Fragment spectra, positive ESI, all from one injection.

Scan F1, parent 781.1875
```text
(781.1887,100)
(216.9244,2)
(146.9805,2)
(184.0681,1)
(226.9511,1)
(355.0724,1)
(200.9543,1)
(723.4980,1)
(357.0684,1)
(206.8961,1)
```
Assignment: Reads as siloxane background ion. A better scan would help confirm this. Retention time: 9.0 min.

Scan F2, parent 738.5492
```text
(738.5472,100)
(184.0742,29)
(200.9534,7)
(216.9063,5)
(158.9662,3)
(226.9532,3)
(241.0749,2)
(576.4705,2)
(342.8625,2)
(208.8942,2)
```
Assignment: Ion C42H77NO7P+, likely [M+H]+ of C42H76NO7P; structure open. Likely class: Glycerophospholipids. A better scan would help confirm this. Retention time: 8.5 min.

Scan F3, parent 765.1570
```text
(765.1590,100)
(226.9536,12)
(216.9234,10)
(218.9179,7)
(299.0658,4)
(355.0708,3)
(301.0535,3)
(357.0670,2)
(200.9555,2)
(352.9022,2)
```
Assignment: Reads as siloxane background ion. A better scan would help confirm this. Retention time: 9.7 min.

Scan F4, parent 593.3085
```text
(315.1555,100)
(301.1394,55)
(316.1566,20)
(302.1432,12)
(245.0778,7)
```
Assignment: Ion formula probably C28H51KNaO9+. Another ion of the same compound would help confirm this. Retention time: 6.7 min.

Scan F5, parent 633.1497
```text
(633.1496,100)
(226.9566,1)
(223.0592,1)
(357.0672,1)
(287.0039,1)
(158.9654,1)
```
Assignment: Reads as siloxane background ion. A better scan would help confirm this. Retention time: 8.2 min.

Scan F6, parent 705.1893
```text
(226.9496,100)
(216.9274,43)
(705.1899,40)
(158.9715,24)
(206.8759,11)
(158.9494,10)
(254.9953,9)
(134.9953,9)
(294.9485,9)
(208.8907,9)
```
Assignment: Reads as siloxane background ion. A better scan would help confirm this. Retention time: 9.6 min.

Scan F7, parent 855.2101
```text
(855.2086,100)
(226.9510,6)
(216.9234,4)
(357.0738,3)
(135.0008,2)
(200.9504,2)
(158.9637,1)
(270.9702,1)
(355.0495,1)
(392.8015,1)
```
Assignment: Ion formula probably C42H40NaO18+. A better scan would help confirm this. Retention time: 9.4 min.

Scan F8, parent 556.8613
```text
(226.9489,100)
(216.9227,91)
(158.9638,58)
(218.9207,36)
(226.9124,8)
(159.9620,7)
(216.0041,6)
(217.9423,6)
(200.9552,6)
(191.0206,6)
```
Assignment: Reads as inorganic or metal-containing ion. Retention time: 9.4 min.

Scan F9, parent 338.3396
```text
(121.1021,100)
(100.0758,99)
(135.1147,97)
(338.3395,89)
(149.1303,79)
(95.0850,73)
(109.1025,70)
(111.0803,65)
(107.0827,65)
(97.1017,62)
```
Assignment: Ion C22H44NO+, likely [M+H]+ of C22H43NO; structure open. Likely class: Fatty Acyls. A better scan would help confirm this. Retention time: 8.3 min.
Fragment ions: m/z 95.0850 C7H11+ | m/z 97.1017 C7H13+ | m/z 100.0758 C5H10NO+ | m/z 111.0803 C7H11O+ | m/z 121.1021 C9H13+ | m/z 338.3395 C22H44NO+ (precursor)

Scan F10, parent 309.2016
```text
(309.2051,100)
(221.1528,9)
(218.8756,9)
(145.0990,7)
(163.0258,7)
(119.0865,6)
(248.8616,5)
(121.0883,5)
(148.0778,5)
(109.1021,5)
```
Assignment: Ion formula probably C16H30NaO4+. A better scan would help confirm this. Retention time: 6.8 min.

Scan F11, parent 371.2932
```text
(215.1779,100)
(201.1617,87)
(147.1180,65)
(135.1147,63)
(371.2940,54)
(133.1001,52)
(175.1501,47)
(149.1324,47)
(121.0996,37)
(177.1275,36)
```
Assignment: Likely Methyl Deoxycholate, COC(=O)CCC(C)C1CCC2C3CCC4CC(O)CCC4(C)C3CC(O)C12C or a close isomer (C25H42O4, [M+H-2H2O]+). Likely class: Steroids and steroid derivatives. Retention time: 6.4 min.
Candidates, with the chance of each: Methyl Deoxycholate, COC(=O)CCC(C)C1CCC2C3CCC4CC(O)CCC4(C)C3CC(O)C12C as [M+H-2H2O]+: 0.22 | COC(=O)CCC(C)C1CCC2C3CCC4CC(O)CCC4(C)C3C(O)CC12C as [M+H-2H2O]+: 0.06 | COC(=O)CCC(C)C1CCC2C3C(O)CC4CC(O)CCC4(C)C3CCC12C as [M+H-2H2O]+: 0.06 | COC1CCC2(C)C(CCC3C2CC(O)C2(C)C(C(C)CCC(=O)O)CCC32)C1 as [M+H-2H2O]+: 0.04 | COC(=O)CCC(C)C1CCC2C3CCC4C=CCCC4(C)C3CC(O)C12C as [M+H-H2O]+: 0.04 | other: 0.58
Fragment ions: m/z 121.0996 C9H13+ | m/z 133.1001 C10H13+ | m/z 149.1324 C11H17+ | m/z 177.1275 C12H17O+ | m/z 201.1617 C15H21+ | m/z 215.1779 C16H23+ | m/z 371.2940 C25H39O2+ (precursor)

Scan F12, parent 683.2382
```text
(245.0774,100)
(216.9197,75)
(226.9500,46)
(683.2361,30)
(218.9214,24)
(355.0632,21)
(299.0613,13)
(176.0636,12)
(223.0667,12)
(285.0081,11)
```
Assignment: Reads as siloxane background ion. A better scan would help confirm this. Retention time: 9.2 min.

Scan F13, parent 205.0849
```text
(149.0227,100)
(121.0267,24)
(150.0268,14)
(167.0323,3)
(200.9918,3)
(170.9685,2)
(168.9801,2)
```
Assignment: Ion C12H13O3+, likely [M+H]+ of C12H12O3; structure open. A better scan would help confirm this. Retention time: 6.4 min.
Fragment ions: m/z 121.0267 C7H5O2+ (C5H8O lost) | m/z 149.0227 C8H5O3+ (C4H8 lost)

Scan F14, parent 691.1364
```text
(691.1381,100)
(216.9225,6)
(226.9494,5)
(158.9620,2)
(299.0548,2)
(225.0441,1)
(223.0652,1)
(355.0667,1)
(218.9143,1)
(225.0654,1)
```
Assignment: Reads as inorganic or metal-containing ion. A better scan would help confirm this. Retention time: 9.2 min.

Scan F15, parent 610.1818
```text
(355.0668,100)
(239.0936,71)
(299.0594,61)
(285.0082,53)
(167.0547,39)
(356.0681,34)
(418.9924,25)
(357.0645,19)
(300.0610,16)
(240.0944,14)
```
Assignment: Reads as siloxane background ion. Retention time: 9.8 min.

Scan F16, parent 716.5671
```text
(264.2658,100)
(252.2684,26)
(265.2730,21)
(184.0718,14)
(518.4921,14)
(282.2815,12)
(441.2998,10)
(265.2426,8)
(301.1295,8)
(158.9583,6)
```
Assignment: Ion C40H78NO9+, likely [M+H]+ of C40H77NO9; structure open. Retention time: 8.5 min.
Fragment ions: m/z 252.2684 C17H34N+ | m/z 264.2658 C18H34N+ | m/z 441.2998 C21H45O9+ | m/z 518.4921 C34H64NO2+

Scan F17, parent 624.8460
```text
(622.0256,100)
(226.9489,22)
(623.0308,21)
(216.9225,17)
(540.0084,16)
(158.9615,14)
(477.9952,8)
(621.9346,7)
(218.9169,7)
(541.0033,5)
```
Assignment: Reads as inorganic or metal-containing ion. A better scan would help confirm this. Retention time: 9.5 min.

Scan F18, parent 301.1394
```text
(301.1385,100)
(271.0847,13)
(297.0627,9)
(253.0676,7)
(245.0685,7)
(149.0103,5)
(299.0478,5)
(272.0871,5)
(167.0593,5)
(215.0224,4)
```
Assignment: Ion formula probably C16H22NaO4+. A better scan would help confirm this. Retention time: 6.4 min.

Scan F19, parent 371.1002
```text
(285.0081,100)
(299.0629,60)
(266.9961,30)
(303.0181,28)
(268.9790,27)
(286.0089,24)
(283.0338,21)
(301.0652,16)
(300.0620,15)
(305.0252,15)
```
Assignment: Reads as siloxane background ion. Retention time: 7.7 min.

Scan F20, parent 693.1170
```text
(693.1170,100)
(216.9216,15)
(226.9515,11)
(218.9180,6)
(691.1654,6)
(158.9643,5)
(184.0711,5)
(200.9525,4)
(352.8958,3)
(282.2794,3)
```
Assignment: Reads as inorganic or metal-containing ion. A better scan would help confirm this. Retention time: 8.6 min.

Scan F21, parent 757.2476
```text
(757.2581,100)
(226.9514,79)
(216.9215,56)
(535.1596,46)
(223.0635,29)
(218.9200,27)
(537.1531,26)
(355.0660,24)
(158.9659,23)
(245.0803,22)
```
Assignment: Reads as siloxane background ion. A better scan would help confirm this. Retention time: 9.6 min.

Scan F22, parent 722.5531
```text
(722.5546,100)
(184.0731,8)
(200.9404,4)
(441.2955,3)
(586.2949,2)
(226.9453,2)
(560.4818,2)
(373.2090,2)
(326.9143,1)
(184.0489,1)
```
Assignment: No formula scored well. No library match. Retention time: 8.7 min.

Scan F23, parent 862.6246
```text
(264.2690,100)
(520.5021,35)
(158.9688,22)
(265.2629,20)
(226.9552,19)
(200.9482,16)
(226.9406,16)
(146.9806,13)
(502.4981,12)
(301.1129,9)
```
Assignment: Likely the lipid Hex2Cer 34:1;O2 (C46H87NO13, [M+H]+). Retention time: 8.4 min.
Fragment ions: m/z 264.2690 C18H34N+ | m/z 301.1129 C10H21O10+ | m/z 502.4981 C34H64NO+ | m/z 520.5021 C34H66NO2+

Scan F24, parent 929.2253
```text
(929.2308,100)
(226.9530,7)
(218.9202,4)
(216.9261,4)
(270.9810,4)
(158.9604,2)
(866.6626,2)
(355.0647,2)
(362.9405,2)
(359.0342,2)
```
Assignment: Reads as siloxane background ion. A better scan would help confirm this. Retention time: 9.8 min.

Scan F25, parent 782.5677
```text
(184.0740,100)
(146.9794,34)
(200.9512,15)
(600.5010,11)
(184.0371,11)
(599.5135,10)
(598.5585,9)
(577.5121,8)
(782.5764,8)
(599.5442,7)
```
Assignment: Ion C44H81NO8P+, likely [M+H]+ of C44H80NO8P; structure open. Retention time: 8.5 min.

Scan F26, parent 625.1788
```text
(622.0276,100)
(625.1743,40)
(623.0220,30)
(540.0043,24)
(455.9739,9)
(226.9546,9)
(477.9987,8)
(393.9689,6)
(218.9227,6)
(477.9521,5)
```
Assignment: Ion formula probably C28H33O16+. A better scan would help confirm this. Some main peaks are unassigned, so the spectrum may be mixed. Retention time: 9.3 min.

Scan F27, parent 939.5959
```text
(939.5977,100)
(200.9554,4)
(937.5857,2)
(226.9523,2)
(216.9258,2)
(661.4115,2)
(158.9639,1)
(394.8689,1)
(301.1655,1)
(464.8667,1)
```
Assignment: Ion formula probably C49H89NaO13P+. A better scan would help confirm this. Retention time: 8.7 min.

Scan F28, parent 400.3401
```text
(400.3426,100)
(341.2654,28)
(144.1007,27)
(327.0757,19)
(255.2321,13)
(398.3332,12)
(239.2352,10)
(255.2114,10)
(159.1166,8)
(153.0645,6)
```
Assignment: Ion formula probably C23H46NO4+. Likely class: Fatty Acyls. Retention time: 6.2 min.
Fragment ions: m/z 144.1007 C7H14NO2+ | m/z 159.1166 C12H15+ | m/z 239.2352 C16H31O+ | m/z 255.2321 C16H31O2+ | m/z 341.2654 C20H37O4+ (C3H9N lost) | m/z 400.3426 C23H46NO4+ (precursor)

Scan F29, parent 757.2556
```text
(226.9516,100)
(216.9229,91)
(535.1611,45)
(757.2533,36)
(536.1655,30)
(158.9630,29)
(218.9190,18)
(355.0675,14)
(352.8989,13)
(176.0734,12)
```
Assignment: Reads as siloxane background ion. A better scan would help confirm this. Retention time: 9.7 min.

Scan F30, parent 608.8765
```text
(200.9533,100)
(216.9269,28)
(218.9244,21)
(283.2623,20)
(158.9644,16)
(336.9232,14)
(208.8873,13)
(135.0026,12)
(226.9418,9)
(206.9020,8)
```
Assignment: Reads as inorganic or metal-containing ion. A better scan would help confirm this. Retention time: 8.9 min.

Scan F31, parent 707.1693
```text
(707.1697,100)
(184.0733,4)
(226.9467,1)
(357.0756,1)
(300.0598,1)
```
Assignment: Reads as siloxane background ion. A better scan would help confirm this. Retention time: 8.6 min.

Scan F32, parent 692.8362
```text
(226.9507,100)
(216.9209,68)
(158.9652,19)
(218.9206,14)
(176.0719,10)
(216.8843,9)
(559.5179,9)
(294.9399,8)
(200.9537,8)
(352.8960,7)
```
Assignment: Reads as inorganic or metal-containing ion. Retention time: 9.8 min.

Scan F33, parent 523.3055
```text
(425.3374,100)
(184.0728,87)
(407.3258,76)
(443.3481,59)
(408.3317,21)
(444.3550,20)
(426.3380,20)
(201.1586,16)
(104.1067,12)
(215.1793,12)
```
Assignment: Mass differences fit SO3 to 443.3481. Small ions: 104.1067 C5H14NO+. No formula scored well. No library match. Retention time: 6.1 min.

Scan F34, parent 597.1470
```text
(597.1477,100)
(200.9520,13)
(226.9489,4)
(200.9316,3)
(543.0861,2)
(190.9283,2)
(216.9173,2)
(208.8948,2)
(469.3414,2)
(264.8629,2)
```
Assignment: Reads as siloxane background ion. A better scan would help confirm this. Retention time: 8.9 min.

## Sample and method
Source given for the study: animalia
Mass spectrometer: maXis
Preparation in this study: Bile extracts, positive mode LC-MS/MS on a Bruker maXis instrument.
Material: bile
Method: positive mode LC-MS/MS, maXis
Study: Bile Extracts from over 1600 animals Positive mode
